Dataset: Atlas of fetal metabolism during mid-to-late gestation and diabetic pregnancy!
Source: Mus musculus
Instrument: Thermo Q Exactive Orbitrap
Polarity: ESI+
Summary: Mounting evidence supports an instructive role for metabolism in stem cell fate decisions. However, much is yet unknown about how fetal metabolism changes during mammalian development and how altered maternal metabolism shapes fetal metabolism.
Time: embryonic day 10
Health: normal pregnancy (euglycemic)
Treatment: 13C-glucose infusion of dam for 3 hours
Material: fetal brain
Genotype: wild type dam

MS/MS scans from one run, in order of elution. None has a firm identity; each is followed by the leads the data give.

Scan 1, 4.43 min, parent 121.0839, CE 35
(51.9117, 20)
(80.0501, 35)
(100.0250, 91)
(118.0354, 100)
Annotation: Best ion formula, uncertain: C8H10N+. The selected precursor is its M+1 isotope peak. The spectrum may be mixed.

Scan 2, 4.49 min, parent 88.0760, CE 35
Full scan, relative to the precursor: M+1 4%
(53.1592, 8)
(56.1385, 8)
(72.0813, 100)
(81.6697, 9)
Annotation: Ion formula C4H10NO+; adduct and structure open. A better scan would help confirm this.

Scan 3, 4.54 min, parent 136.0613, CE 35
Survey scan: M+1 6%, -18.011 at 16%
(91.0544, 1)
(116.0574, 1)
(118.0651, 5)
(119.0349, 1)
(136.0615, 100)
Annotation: Ion formula C5H6N5+; adduct and structure open.

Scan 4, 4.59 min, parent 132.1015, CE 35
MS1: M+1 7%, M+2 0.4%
(86.0967, 100) (C5H12N+ (loss of CH2O2))
(132.1016, 4) (C6H14NO2+ (precursor))
Annotation: C6H14NO2+; most likely C6H13NO2 as [M+H]+. No structure assigned.
Chance of each structure for C6H13NO2 [M+H]+: Leucine, CC(C)CC(N)C(=O)O, p=32% | Norleucine, CCCCC(N)C(=O)O, p=15% | Isoleucine, CCC(C)C(N)C(=O)O, p=4% | not listed, p=49%

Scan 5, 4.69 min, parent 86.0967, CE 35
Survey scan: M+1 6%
(56.0501, 5) (C3H6N+ (loss of C2H6))
(57.0580, 12)
(58.0659, 4) (C3H8N+ (loss of C2H4))
(69.0704, 81) (C5H9+ (loss of NH3))
(86.0968, 100) (C5H12N+ (precursor))
Annotation: C5H12N+; most likely C5H11N as [M+H]+. No structure assigned.

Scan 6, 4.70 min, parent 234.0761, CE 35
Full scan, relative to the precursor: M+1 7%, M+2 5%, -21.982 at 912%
(85.0290, 3)
(112.0733, 15) (C4H11NNaO+ (loss of C3H6O3S))
(144.9926, 100) (C3H6NaO3S+ (loss of C4H11NO))
(155.0701, 3)
(163.0033, 4) (C3H8NaO4S+ (loss of C4H9N))
(173.0806, 4)
(234.0760, 35) (C7H17NNaO4S+ (precursor))
Annotation: Tentatively C[N+](C)(CCO)CCCS(=O)(=O)[O-] (C7H17NO4S, [M+Na]+).
Chance of each structure for C7H17NO4S [M+Na]+: C[N+](C)(CCO)CCCS(=O)(=O)[O-], p=58% | not listed, p=42%

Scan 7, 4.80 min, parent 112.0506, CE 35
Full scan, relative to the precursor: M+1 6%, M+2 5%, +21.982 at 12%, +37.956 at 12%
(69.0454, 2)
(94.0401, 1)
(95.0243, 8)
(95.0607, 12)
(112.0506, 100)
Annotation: Ion formula C4H6N3O+; adduct and structure open.

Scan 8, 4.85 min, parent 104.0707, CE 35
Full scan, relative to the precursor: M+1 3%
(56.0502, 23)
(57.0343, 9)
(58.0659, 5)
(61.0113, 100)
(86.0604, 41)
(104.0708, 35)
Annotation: Ion formula C4H10NO2+; adduct and structure open. Much of the strong signal is not assigned to this ion.

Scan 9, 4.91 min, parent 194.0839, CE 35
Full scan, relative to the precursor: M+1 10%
(71.0735, 3)
(72.0813, 55) (C4H10N+ (loss of C3H6O3S))
(112.0218, 3) (C5H6NS+ (loss of C2H10O3))
(123.0110, 35) (C3H7O3S+ (loss of C4H9N))
(130.0320, 10) (C5H8NOS+ (loss of C2H8O2))
(135.0440, 12)
(141.0212, 6)
(147.0800, 29)
(158.0269, 14)
(194.0842, 100) (C7H16NO3S+ (precursor))
Annotation: Tentatively 3-[2-hydroxypropyl(methyl)amino]propane-1-sulfonic acid, CC(O)CN(C)CCCS(=O)(=O)O (C7H17NO4S, [M+H-H2O]+).
Chance of each structure for C7H17NO4S [M+H-H2O]+: 3-[2-hydroxypropyl(methyl)amino]propane-1-sulfonic acid, CC(O)CN(C)CCCS(=O)(=O)O, p=53% | not listed, p=47%

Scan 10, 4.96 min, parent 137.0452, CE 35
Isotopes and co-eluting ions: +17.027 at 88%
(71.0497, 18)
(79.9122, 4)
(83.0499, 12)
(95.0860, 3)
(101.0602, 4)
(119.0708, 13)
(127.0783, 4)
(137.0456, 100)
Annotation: Ion formula C5H5N4O+; adduct and structure open. A better scan would help confirm this.

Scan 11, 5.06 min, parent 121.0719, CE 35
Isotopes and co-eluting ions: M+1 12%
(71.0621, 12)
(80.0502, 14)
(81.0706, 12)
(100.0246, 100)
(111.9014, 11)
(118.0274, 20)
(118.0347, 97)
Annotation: No annotation.

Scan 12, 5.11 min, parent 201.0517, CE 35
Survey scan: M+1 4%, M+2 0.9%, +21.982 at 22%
(71.0497, 100) (C4H7O+ (loss of CH7O5P))
(82.9897, 23) (H4O3P+ (loss of C5H10O3))
(83.0496, 43) (C5H7O+ (loss of H7O5P))
(84.0448, 13)
(89.0601, 14) (C4H9O2+ (loss of CH5O4P))
(101.0600, 56) (C5H9O2+ (loss of H5O4P))
(119.0703, 66) (C5H11O3+ from *CC(CO)(CO)CO)
(130.0496, 4)
(137.0806, 17)
(184.0600, 5)
Annotation: Likely OCC(CO)(CO)COP(O)O (C5H13O6P, [M+H]+).
Chance of each structure for C5H13O6P [M+H]+: OCC(CO)(CO)COP(O)O, p=72% | not listed, p=28%

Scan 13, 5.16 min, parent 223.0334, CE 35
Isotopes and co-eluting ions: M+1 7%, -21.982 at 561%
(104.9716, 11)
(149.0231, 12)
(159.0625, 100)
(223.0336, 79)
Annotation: Best ion formula, uncertain: C5H13NaO6P+.

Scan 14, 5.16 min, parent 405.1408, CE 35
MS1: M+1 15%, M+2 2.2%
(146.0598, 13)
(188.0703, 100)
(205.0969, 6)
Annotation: Candidate ion formulas, none certain: C21H22N2NaO5+, score 0.53; C15H25N4O7S+, score 0.09. The first would be C21H22N2O5 as [M+Na]+. Assuming C21H22N2NaO5+: peaks explained: 205.0969 C11H13N2O2+, 188.0703 C11H10NO2+, 146.0598 C9H8NO+.

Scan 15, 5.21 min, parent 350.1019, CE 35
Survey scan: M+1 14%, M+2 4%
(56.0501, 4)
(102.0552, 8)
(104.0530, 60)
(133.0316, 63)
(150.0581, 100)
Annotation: Candidate ion formulas, none certain: C15H21NNaO5S+, score 0.13; C12H20N3O7S+, score 0.08. Low-mass fragments fit 102.0552 C4H8NO2+.
